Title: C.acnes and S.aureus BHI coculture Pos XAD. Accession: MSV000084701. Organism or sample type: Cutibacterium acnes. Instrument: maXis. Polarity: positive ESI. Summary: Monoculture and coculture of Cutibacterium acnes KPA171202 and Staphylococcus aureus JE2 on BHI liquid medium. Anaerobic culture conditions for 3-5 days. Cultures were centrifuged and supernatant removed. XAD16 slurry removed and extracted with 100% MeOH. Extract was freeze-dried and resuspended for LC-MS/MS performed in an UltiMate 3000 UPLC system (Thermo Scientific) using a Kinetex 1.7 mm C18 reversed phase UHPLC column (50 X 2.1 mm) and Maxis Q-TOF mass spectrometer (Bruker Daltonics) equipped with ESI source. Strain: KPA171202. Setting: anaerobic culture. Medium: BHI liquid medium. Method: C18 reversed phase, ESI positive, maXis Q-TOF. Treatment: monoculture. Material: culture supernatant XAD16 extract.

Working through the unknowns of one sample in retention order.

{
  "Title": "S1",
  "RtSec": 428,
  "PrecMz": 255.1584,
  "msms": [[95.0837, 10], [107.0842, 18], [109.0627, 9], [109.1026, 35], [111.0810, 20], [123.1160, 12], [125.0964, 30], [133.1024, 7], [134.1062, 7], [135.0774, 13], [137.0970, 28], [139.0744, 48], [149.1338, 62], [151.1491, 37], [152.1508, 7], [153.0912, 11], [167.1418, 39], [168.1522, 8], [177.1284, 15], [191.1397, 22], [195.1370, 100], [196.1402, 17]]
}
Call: Likely formula C14H22O4 ([M+H]+, ion C14H23O4+). This scan alone may not settle the call.
Peak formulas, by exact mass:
- 107.0842 = C8H11+
- 111.0810 = C7H11O+
- 123.1160 = C9H15+
- 125.0964 = C8H13O+
- 139.0744 = C8H11O2+
- 153.0912 = C9H13O2+
- 167.1418 = C11H19O+ (C3H4O3 lost)
- 195.1370 = C12H19O2+ (C2H4O2 lost)

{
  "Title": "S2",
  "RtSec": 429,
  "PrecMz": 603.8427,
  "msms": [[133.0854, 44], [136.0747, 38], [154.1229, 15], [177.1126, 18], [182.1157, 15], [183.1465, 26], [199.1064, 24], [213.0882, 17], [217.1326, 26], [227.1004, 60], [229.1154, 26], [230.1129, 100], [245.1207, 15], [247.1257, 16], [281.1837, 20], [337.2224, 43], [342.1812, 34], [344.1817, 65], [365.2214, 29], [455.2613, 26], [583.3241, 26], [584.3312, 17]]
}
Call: Fragments with one fitting formula: 154.1229 C9H16NO+.

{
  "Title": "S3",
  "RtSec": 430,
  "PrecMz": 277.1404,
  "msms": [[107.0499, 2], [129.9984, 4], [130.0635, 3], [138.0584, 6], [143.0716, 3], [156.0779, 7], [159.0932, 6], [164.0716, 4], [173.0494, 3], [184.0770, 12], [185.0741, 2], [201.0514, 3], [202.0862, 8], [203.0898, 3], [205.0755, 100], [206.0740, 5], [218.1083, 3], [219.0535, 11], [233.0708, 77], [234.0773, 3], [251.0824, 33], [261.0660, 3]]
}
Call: Ion formula probably C14H22NaO4+. Another ion of the same compound would help confirm this. Much of the strong signal is not assigned to this ion.

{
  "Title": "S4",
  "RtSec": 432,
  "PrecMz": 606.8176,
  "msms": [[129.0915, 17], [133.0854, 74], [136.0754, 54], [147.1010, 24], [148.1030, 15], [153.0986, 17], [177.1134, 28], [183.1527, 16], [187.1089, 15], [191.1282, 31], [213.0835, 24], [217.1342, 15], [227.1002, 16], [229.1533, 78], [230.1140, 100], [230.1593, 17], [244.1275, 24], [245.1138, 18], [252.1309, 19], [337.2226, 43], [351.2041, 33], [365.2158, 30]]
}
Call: Fragments with one fitting formula: 129.0915 C7H13O2+.

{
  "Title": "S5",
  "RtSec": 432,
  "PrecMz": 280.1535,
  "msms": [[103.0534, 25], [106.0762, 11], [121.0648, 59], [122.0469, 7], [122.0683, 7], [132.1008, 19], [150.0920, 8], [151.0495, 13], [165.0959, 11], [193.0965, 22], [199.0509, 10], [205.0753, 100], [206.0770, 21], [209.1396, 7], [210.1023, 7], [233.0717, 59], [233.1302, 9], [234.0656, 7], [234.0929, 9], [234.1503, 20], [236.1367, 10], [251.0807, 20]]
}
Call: Ion formula probably C15H22NO4+.

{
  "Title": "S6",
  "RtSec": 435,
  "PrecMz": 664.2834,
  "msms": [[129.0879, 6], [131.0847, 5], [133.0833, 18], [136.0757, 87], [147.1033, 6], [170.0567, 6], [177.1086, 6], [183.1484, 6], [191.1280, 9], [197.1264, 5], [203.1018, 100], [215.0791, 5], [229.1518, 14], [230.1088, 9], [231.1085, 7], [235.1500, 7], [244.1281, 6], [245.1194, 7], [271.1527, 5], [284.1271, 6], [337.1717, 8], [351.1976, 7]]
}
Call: Fragments with one fitting formula: 136.0757 C8H10NO+, 131.0847 C10H11+. Commonly read as 136.0757 (tyrosine immonium), though other structures fit.

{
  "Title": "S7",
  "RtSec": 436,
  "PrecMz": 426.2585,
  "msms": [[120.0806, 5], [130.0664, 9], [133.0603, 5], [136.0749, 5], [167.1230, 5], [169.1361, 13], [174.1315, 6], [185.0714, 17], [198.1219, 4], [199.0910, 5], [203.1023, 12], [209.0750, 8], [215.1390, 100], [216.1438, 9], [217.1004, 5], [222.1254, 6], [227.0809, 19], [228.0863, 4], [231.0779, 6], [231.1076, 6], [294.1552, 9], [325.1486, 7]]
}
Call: Ion formula probably C21H36N3O6+. This scan alone may not settle the call.
Peak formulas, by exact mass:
- 120.0806 = C8H10N+
- 133.0603 = C4H9N2O3+
- 136.0749 = C8H10NO+
- 185.0714 = C11H9N2O+
- 198.1219 = C9H16N3O2+
- 199.0910 = C5H15N2O6+
- 203.1023 = C8H15N2O4+
- 209.0750 = C6H13N2O6+
- 215.1390 = C10H19N2O3+
- 217.1004 = C17H13+
- 227.0809 = C13H11N2O2+

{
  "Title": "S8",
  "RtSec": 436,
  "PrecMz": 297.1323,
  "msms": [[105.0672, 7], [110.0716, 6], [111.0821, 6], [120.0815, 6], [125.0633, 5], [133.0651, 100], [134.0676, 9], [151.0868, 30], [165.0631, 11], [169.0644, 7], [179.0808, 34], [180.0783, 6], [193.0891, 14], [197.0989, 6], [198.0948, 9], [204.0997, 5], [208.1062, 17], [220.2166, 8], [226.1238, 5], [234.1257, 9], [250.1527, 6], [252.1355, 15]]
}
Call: Ion formula probably C15H21O6+. This scan alone may not settle the call.
Peak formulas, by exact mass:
- 133.0651 = C9H9O+
- 169.0644 = C12H9O+
- 252.1355 = C14H20O4+•

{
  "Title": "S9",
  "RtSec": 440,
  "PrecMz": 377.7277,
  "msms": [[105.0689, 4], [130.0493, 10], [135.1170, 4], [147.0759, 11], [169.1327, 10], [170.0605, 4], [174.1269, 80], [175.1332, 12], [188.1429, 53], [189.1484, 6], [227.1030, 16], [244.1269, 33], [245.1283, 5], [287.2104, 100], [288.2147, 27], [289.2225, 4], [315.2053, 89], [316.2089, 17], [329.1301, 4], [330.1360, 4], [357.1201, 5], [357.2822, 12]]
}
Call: Fragments with one fitting formula: 174.1269 C12H16N+, 147.0759 C5H11N2O3+, 130.0493 C5H8NO3+.

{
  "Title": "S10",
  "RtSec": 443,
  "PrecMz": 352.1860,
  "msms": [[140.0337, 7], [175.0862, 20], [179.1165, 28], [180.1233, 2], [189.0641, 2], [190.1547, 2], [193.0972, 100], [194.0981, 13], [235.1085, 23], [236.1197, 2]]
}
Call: Ion formula probably C17H26N3O5+.
Peak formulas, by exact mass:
- 140.0337 = C6H6NO3+
- 175.0862 = C10H11N2O+
- 179.1165 = C10H15N2O+
- 193.0972 = C10H13N2O2+
- 235.1085 = C12H15N2O3+

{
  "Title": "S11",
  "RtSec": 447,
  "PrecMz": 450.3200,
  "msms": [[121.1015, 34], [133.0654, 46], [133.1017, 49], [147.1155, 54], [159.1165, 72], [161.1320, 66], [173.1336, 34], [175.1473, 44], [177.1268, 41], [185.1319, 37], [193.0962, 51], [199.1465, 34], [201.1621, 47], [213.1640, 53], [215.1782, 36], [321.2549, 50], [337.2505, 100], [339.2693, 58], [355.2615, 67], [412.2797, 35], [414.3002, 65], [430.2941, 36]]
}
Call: [M+H]+ of C26H43NO5; probably Glycoursodeoxycholic acid, CC(CCC(=O)NCC(=O)O)C1CCC2C3C(O)CC4CC(O)CCC4(C)C3CCC12C or a near isomer.
Peak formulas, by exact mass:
- 121.1015 = C9H13+
- 133.0654 = C9H9O+
- 133.1017 = C10H13+
- 147.1155 = C11H15+
- 159.1165 = C12H15+
- 161.1320 = C12H17+
- 175.1473 = C13H19+
- 177.1268 = C12H17O+
- 185.1319 = C14H17+
- 199.1465 = C15H19+
- 201.1621 = C15H21+
- 213.1640 = C16H21+
- 215.1782 = C16H23+
- 321.2549 = C24H33+
- 337.2505 = C24H33O+
- 339.2693 = C24H35O+
- 355.2615 = C24H35O2+ (C2H9NO3 lost)
- 414.3002 = C26H40NO3+ (2 H2O lost)

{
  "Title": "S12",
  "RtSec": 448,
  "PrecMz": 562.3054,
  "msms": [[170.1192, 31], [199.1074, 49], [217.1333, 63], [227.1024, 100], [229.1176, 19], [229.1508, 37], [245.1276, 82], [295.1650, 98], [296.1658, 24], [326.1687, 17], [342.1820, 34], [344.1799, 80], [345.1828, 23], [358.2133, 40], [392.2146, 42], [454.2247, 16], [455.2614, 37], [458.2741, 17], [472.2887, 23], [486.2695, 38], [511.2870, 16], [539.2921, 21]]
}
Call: No annotation.

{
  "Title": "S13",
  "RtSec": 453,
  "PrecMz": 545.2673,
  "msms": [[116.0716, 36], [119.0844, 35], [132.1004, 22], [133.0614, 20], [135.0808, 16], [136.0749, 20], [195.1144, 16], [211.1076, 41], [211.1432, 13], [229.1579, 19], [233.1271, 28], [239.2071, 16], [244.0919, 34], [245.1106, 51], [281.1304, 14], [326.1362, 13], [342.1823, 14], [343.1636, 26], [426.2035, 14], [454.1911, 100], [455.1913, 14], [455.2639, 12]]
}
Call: Fragments with one fitting formula: 135.0808 C9H11O+, 119.0844 C9H11+.

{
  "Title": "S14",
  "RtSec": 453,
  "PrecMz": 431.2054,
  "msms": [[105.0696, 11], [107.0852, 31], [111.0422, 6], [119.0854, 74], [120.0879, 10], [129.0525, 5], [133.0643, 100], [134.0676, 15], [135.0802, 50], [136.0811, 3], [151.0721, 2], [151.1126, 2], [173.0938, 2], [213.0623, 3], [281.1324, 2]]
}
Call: Ion formula probably C24H31O7+.
Peak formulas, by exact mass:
- 105.0696 = C8H9+
- 107.0852 = C8H11+
- 119.0854 = C9H11+
- 133.0643 = C9H9O+
- 135.0802 = C9H11O+

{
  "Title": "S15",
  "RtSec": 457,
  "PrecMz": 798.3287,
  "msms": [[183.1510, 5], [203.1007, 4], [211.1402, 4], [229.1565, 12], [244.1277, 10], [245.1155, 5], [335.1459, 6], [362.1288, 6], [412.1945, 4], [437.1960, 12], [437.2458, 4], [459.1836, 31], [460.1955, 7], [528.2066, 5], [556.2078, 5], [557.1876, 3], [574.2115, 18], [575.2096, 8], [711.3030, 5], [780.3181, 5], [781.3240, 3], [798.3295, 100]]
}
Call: Likely formula C35H49N7O13 ([M+Na]+, ion C35H49N7NaO13+). Another ion of the same compound would help confirm this.
Peak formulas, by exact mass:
- 229.1565 = C14H22NaO+
- 780.3181 = C35H47N7NaO12+ (H2O lost)
- 781.3240 = C35H48N7NaO12+•
- 798.3295 = precursor

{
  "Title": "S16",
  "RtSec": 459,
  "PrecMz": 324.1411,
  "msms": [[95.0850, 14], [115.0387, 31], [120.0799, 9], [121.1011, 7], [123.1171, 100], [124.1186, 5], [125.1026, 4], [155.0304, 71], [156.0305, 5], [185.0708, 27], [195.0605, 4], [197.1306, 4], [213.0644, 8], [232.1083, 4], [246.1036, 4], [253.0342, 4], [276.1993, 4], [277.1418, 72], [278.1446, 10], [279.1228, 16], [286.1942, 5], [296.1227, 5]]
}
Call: Likely formula C14H23NO6 ([M+Na]+, ion C14H23NNaO6+).
Peak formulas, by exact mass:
- 95.0850 = C7H11+
- 115.0387 = C5H7O3+
- 120.0799 = C8H10N+
- 121.1011 = C9H13+
- 123.1171 = C9H15+
- 155.0304 = C5H8NaO4+

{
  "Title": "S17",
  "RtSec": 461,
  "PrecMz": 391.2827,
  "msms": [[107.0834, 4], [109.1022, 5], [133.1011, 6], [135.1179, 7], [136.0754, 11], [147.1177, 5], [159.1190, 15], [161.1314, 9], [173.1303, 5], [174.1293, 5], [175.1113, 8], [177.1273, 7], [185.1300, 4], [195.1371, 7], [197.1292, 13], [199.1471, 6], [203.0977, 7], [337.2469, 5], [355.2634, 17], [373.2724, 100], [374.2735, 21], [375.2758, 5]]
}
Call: [M+H]+ of C24H38O4; a weak lead is CC(CCC(=O)O)C1CCC2C3CC(=O)C4CC(O)CCC4(C)C3CCC12C or something close to it. This scan alone may not settle the call.
Ranked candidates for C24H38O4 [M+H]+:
- 0.43 CC(CCC(=O)O)C1CCC2C3CC(=O)C4CC(O)CCC4(C)C3CCC12C
- 0.09 3a,7k-chenodeoxy-cholic-acid, CC(CCC(=O)O)C1CCC2C3C(=O)CC4CC(O)CCC4(C)C3CCC12C
- 0.07 3beta-Hydroxy-11-oxo-5beta-cholan-24-oic Acid, CC(CCC(=O)O)C1CCC2C3CCC4CC(O)CCC4(C)C3C(=O)CC12C
- 0.03 CC(CCC(=O)O)C1CCC2C3CCC4CC(O)C(=O)CC4(C)C3CCC12C
- 0.38 other
Peak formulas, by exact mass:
- 133.1011 = C10H13+
- 161.1314 = C12H17+
- 175.1113 = C12H15O+
- 177.1273 = C12H17O+
- 195.1371 = C12H19O2+
- 199.1471 = C15H19+
- 355.2634 = C24H35O2+ (2 H2O lost)
- 373.2724 = C24H37O3+ (H2O lost)

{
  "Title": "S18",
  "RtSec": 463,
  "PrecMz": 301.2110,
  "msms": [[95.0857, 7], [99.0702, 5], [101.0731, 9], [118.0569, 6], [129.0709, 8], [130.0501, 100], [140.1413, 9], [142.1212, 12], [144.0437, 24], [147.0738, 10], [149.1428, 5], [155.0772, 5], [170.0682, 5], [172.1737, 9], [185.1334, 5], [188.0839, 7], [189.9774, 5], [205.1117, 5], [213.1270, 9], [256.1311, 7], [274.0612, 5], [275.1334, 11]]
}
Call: [M+H]+ of C15H28N2O4; a weak lead is Gln-C10:0, CCCCCCCCCC(=O)NC(CCC(N)=O)C(=O)O or something close to it.
Ranked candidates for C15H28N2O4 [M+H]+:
- 0.36 Gln-C10:0, CCCCCCCCCC(=O)NC(CCC(N)=O)C(=O)O
- 0.64 other
Peak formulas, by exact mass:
- 95.0857 = C7H11+
- 130.0501 = C5H8NO3+
- 144.0437 = C9H6NO+

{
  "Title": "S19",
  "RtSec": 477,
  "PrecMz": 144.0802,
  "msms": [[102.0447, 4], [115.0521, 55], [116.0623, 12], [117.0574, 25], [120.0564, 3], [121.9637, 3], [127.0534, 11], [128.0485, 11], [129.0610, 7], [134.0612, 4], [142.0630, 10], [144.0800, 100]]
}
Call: Ion formula C10H10N+; adduct and structure open.

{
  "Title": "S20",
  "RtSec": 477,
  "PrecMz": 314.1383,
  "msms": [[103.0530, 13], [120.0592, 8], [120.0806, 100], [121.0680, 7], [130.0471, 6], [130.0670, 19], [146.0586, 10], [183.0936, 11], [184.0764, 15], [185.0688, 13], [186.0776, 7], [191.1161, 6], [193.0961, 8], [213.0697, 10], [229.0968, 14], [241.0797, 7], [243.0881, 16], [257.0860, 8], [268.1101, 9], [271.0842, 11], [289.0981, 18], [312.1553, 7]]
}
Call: Likely formula C18H19NO4 ([M+H]+, ion C18H20NO4+).
Peak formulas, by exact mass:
- 103.0530 = C8H7+
- 120.0806 = C8H10N+
- 146.0586 = C9H8NO+
- 185.0688 = C8H11NO4+•
- 213.0697 = C17H9+
- 243.0881 = C14H13NO3+•
- 271.0842 = C15H13NO4+•

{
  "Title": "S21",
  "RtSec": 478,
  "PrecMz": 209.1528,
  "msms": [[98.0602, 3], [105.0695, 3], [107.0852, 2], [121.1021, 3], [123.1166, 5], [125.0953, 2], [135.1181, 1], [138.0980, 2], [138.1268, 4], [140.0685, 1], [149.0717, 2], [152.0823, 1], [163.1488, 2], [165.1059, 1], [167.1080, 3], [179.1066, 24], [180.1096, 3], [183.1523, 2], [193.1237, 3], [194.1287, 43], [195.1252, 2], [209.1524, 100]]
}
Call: Likely formula C13H20O2 ([M+H]+, ion C13H21O2+). Likely class: Pyrans.
Peak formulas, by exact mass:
- 105.0695 = C8H9+
- 107.0852 = C8H11+
- 123.1166 = C9H15+ (C4H6O2 lost)
- 179.1066 = C11H15O2+ (C2H6 lost)
- 194.1287 = C12H18O2+•
- 209.1524 = precursor

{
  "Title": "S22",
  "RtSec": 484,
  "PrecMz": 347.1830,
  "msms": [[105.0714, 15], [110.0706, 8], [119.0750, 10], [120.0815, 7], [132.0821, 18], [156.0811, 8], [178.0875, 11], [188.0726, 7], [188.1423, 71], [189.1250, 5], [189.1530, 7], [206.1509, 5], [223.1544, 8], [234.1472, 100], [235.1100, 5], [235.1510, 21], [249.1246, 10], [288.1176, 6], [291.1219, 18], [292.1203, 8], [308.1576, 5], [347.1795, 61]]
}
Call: Ion formula probably C18H28NaO5+. Another ion of the same compound would help confirm this.
